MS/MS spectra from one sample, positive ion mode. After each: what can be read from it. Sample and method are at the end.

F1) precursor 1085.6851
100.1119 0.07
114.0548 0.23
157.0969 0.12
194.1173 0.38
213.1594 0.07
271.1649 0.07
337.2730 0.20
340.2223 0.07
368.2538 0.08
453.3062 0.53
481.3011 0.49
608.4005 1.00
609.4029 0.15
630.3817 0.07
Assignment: Low-mass fragments fit 157.0969 C7H13N2O2+, 114.0548 C5H8NO2+, 100.1119 C6H14N+. tR 366 s.

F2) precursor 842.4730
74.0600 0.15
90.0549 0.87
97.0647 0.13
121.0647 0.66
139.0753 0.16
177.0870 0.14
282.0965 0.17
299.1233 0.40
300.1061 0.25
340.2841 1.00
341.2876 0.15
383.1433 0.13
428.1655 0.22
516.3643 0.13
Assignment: Low-mass fragments fit 139.0753 C8H11O2+, 121.0647 C8H9O+, 97.0647 C6H9O+, 90.0549 C3H8NO2+, 74.0600 C3H8NO+. tR 371 s.

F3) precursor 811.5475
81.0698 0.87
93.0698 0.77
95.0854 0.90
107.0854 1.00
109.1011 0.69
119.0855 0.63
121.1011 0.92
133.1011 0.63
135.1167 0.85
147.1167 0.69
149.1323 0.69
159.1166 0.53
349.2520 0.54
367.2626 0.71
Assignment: Low-mass fragments fit 159.1166 C12H15+, 149.1323 C11H17+, 147.1167 C11H15+, 135.1167 C10H15+, 133.1011 C10H13+, 119.0855 C9H11+, 109.1011 C8H13+, 107.0854 C8H11+, 95.0854 C7H11+, 93.0698 C7H9+, 81.0698 C6H9+. tR 376 s.

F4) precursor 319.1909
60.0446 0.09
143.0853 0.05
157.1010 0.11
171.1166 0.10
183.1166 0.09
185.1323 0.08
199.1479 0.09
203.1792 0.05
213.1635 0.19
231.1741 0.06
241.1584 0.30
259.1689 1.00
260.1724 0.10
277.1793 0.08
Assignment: Tentative composition C19H27O4+. (p = 0.57). tR 377 s.
Assigned peaks: m/z 143.0853 C11H11+; m/z 157.1010 C12H13+; m/z 171.1166 C13H15+; m/z 183.1166 C14H15+; m/z 185.1323 C14H17+; m/z 199.1479 C15H19+; m/z 203.1792 C15H23+; m/z 213.1635 C16H21+; m/z 231.1741 C16H23O+ (loss of C3H4O3); m/z 241.1584 C17H21O+ (loss of C2H6O3); m/z 259.1689 C17H23O2+ (loss of C2H4O2); m/z 277.1793 C17H25O3+ (loss of C2H2O)
Ranked candidates for C19H26O4 [M+H]+: CC(=O)OC1CCC2C3CCC4OC(=O)C=CC4C3CCC12C 38%; C=C1C(=O)OC2C1CCC(C)(OC(C)=O)C1(C)CCC(=C)C21C 8%; other 54%

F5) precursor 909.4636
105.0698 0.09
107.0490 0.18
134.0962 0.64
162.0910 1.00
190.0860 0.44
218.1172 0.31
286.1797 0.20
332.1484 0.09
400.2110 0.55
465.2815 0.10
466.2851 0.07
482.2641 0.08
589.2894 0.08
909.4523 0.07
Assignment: Low-mass fragments fit 134.0962 C9H12N+, 107.0490 C7H7O+, 105.0698 C8H9+. tR 385 s.

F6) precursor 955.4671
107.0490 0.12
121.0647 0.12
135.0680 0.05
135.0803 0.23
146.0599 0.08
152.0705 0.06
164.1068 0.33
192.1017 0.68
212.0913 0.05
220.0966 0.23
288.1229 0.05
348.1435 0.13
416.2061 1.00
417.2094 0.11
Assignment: Low-mass fragments fit 164.1068 C10H14NO+, 152.0705 C8H10NO2+, 135.0803 C9H11O+, 121.0647 C8H9O+, 107.0490 C7H7O+. tR 396 s.

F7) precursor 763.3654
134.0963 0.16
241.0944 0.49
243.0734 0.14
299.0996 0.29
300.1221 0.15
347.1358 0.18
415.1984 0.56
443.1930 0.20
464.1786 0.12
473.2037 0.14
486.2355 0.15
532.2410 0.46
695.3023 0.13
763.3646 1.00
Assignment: Losses from the precursor: C5H8 to 695.3023. Low-mass fragments fit 134.0963 C9H12N+. tR 412 s.

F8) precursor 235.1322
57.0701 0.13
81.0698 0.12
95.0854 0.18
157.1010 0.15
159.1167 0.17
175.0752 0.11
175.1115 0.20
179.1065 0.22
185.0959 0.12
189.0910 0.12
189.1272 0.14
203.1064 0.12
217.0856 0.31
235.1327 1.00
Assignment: Ion formula C14H19O3+; adduct and structure open. Possibly formed in the source. (p = 1.00). tR 431 s.
Assigned peaks: m/z 57.0701 C4H9+; m/z 81.0698 C6H9+; m/z 95.0854 C7H11+; m/z 157.1010 C12H13+ (loss of C2H6O3); m/z 159.1167 C12H15+ (loss of C2H4O3); m/z 175.0752 C11H11O2+ (loss of C3H8O); m/z 175.1115 C12H15O+ (loss of C2H4O2); m/z 179.1065 C11H15O2+ (loss of C3H4O); m/z 185.0959 C13H13O+ (loss of CH6O2); m/z 189.0910 C12H13O2+ (loss of C2H6O); m/z 189.1272 C13H17O+ (loss of CH2O2); m/z 203.1064 C13H15O2+ (loss of CH4O); m/z 235.1327 precursor

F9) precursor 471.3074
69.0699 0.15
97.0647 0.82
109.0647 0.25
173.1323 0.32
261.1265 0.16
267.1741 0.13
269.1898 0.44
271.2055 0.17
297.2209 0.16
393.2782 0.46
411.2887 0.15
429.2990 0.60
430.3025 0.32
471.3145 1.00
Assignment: Low-mass fragments fit 173.1323 C13H17+, 109.0647 C7H9O+, 97.0647 C6H9O+, 69.0699 C5H9+. Ranked ion formulas (unconfirmed): C27H44NaO5+ (82% of fragment height). tR 443 s.

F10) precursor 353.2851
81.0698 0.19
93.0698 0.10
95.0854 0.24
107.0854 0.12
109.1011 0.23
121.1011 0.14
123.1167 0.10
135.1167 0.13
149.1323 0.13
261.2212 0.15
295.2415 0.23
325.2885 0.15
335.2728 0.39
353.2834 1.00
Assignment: Low-mass fragments fit 149.1323 C11H17+, 135.1167 C10H15+, 123.1167 C9H15+, 109.1011 C8H13+, 107.0854 C8H11+, 95.0854 C7H11+, 93.0698 C7H9+, 81.0698 C6H9+. tR 445 s.

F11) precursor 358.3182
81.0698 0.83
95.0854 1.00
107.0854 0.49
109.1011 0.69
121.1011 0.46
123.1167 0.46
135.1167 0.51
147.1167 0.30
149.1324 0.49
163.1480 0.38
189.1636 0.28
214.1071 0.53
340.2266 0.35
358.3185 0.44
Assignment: Ion formula C25H41O+; adduct and structure open. The selected precursor is its M+1 isotope peak. (p = 0.96). tR 454 s.

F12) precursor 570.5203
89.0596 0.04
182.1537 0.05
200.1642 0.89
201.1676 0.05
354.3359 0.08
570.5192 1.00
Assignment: Ranked ion formulas (unconfirmed): C33H68N3O4+ (94% of fragment height). tR 457 s.

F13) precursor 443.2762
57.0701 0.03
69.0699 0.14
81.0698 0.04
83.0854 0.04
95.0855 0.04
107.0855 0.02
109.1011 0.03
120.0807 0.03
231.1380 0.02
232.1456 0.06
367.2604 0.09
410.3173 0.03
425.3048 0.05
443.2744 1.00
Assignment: Low-mass fragments fit 120.0807 C8H10N+, 109.1011 C8H13+, 107.0855 C8H11+, 95.0855 C7H11+, 83.0854 C6H11+, 81.0698 C6H9+, 69.0699 C5H9+, 57.0701 C4H9+. tR 466 s.

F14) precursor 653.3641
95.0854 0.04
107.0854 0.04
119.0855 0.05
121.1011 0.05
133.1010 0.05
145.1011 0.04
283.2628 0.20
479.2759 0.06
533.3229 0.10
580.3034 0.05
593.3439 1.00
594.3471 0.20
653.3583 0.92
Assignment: Losses from the precursor: C2H4O2 to 593.3439. Low-mass fragments fit 133.1010 C10H13+. Ranked ion formulas (unconfirmed): C33H53N2O11+ (87% of fragment height). tR 498 s.

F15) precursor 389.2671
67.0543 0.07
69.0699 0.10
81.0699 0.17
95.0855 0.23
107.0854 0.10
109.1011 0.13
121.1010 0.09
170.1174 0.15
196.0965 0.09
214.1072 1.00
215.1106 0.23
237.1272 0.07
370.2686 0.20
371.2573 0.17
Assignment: Losses from the precursor: H2O to 371.2573. Low-mass fragments fit 170.1174 C9H16NO2+, 109.1011 C8H13+, 107.0854 C8H11+, 95.0855 C7H11+, 81.0699 C6H9+, 69.0699 C5H9+, 67.0543 C5H7+. tR 500 s.

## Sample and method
Organism: Alternaria
Mass spectrometer: Q Exactive
Preparation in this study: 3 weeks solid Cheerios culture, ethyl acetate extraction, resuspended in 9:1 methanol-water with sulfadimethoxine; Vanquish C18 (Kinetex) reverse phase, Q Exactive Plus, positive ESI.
Time: 3 weeks
Material: fungal culture extract
Method: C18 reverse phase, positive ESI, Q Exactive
Extract: ethyl acetate
Dataset: Chemical and Genetic Fungal Diversity
Keywords: LCMS, ALTERNARIA
